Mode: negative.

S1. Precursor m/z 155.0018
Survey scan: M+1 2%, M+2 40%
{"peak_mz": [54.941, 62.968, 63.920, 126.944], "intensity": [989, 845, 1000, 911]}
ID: Reads as inorganic or metal-containing ion. (p = 0.65). Observed at 15.2 min. Energy setting: 77.

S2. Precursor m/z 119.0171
{"peak_mz": [59.967, 60.975, 76.970, 101.007, 119.017], "intensity": [97, 127, 642, 64, 1000], "assignment": ["", "CHOS- (loss of C3H6O)", "CHO2S- (loss of C3H6)", "C4H5OS- (loss of H2O)", "precursor"]}
ID: Tentative composition C4H7O2S-. Likely class: Sulfonyls. (p = 0.51). Observed at 15.1 min. Energy setting: 77.

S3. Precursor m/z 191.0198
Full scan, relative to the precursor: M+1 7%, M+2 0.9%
{"peak_mz": [57.035, 85.030, 87.009, 111.009, 122.143, 191.020], "intensity": [99, 295, 549, 1000, 42, 110], "assignment": ["C3H5O-", "C4H5O2-", "C3H3O3-", "C5H3O3- (loss of CH4O4)", "", "precursor"]}
ID: [M-H]- of C6H8O7; probably Citric acid, O=C(O)CC(O)(CC(=O)O)C(=O)O or a near isomer. Likely class: Carboxylic acids and derivatives. (p = 0.79). Observed at 15.2 min. Energy setting: 77.
Possible structures for C6H8O7 [M-H]- (probability): 0.47 Citric acid, O=C(O)CC(O)(CC(=O)O)C(=O)O; 0.53 not listed

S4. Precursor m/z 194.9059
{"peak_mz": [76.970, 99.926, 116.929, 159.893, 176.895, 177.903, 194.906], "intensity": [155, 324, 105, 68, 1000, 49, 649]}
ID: Reads as inorganic or metal-containing ion. (p = 0.80). Observed at 15.2 min. Energy setting: 77.

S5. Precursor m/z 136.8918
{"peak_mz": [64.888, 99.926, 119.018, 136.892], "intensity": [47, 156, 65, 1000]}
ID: Reads as inorganic or metal-containing ion. A better scan would help confirm this. (p = 0.78) The spectrum may be mixed. Observed at 15.1 min. Energy setting: 77.

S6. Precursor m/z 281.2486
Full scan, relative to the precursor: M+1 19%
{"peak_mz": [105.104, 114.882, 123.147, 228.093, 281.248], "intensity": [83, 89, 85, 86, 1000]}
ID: The ion is C18H33O2-. Observed at 15.2 min. Energy setting: 77.

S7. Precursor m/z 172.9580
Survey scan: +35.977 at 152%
{"peak_mz": [49.064, 76.970, 88.900, 131.083, 154.947, 172.959], "intensity": [57, 245, 52, 93, 1000, 67], "assignment": ["", "CHO2S- (loss of CH4O3S)", "", "", "C2H3O4S2- (loss of H2O)", "precursor"]}
ID: Tentative composition C2H5O5S2-. A better scan would help confirm this. (p = 0.86). Observed at 15.2 min. Energy setting: 77.

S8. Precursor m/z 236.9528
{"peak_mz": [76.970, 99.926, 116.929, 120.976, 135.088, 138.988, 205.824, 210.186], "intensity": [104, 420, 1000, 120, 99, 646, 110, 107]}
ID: Reads as inorganic or metal-containing ion. (p = 0.80) The spectrum may be mixed. Observed at 15.2 min. Energy setting: 77.

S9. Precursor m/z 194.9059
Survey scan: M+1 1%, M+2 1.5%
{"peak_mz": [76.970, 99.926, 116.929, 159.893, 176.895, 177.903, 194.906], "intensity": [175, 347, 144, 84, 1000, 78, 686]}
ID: Reads as inorganic or metal-containing ion. (p = 0.80). Observed at 15.2 min. Energy setting: 77.

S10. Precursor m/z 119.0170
{"peak_mz": [59.967, 60.975, 76.970, 101.007, 119.017], "intensity": [104, 134, 619, 91, 1000], "assignment": ["", "CHOS- (loss of C3H6O)", "CHO2S- (loss of C3H6)", "C4H5OS- (loss of H2O)", "precursor"]}
ID: Tentative composition C4H7O2S-. Likely class: Sulfonyls. (p = 0.51). Observed at 15.2 min. Energy setting: 77.

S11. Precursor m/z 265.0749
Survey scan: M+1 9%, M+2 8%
{"peak_mz": [52.987, 59.014, 94.877, 96.961, 130.040, 171.867], "intensity": [268, 1000, 246, 355, 243, 277], "assignment": ["", "C2H3O2-", "", "HO4S-", "", ""]}
ID: The ion is C10H17O6S-. A better scan would help confirm this. (p = 0.93). Observed at 15.3 min. Energy setting: 77.

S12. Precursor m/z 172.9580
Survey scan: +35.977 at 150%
{"peak_mz": [47.951, 63.948, 76.970, 131.083, 136.938, 154.948, 172.957], "intensity": [44, 40, 226, 62, 42, 1000, 43], "assignment": ["", "", "CHO2S- (loss of CH4O3S)", "", "C2HO3S2- (loss of 2 H2O)", "C2H3O4S2- (loss of H2O)", "precursor"]}
ID: Tentative composition C2H5O5S2-. A better scan would help confirm this. (p = 0.85). Observed at 15.2 min. Energy setting: 77.

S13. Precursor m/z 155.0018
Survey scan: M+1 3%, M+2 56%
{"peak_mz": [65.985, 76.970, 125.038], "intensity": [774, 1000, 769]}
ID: The ion is C3H7O5S-. A better scan would help confirm this. Observed at 15.2 min. Energy setting: 77.

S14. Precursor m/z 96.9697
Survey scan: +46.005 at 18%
{"peak_mz": [78.959, 79.958, 96.969], "intensity": [1000, 73, 395], "assignment": ["CClO2- (loss of H2O)", "", "precursor"]}
ID: Tentative composition CH2ClO3-. A better scan would help confirm this. (p = 0.87). Observed at 15.2 min. Energy setting: 77.
Possible structures for CH3ClO3 [M-H]- (probability): 0.21 chloromethanetriol, OC(O)(O)Cl; 0.79 not listed

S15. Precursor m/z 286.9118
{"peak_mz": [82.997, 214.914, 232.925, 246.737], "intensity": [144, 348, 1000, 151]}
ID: Reads as inorganic or metal-containing ion. (p = 0.80). Observed at 15.2 min. Energy setting: 77.

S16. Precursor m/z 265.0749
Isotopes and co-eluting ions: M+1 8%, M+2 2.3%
{"peak_mz": [59.014, 77.024, 79.958, 96.960, 112.939], "intensity": [1000, 270, 283, 603, 278], "assignment": ["C2H3O2-", "C2H5O3-", "", "HO4S-", ""]}
ID: Tentative composition C10H17O6S-. A better scan would help confirm this. (p = 0.81). Observed at 15.2 min. Energy setting: 77.

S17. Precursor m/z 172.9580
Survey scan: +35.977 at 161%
{"peak_mz": [76.970, 131.083, 136.151, 154.947], "intensity": [223, 74, 61, 1000], "assignment": ["CHO2S- (loss of CH4O3S)", "", "", "C2H3O4S2- (loss of H2O)"]}
ID: Tentative composition C2H5O5S2-. A better scan would help confirm this. (p = 0.86). Observed at 15.1 min. Energy setting: 77.

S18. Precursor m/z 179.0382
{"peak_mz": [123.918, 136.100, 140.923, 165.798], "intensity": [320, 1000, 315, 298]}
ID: Reads as inorganic or metal-containing ion. (p = 0.65). Observed at 15.1 min. Energy setting: 77.

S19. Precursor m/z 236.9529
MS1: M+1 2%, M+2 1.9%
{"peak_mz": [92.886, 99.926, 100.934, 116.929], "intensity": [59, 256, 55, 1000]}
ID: Reads as inorganic or metal-containing ion. A better scan would help confirm this. (p = 0.78). Observed at 15.2 min. Energy setting: 77.

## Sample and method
Sample origin: Escherichia coli
Instrument: Thermo Orbitrap Exploris 240
Material: bacterial cell pellet
Strain: clinical isolate
Time: 2 h
Dose: 4x MIC
Study: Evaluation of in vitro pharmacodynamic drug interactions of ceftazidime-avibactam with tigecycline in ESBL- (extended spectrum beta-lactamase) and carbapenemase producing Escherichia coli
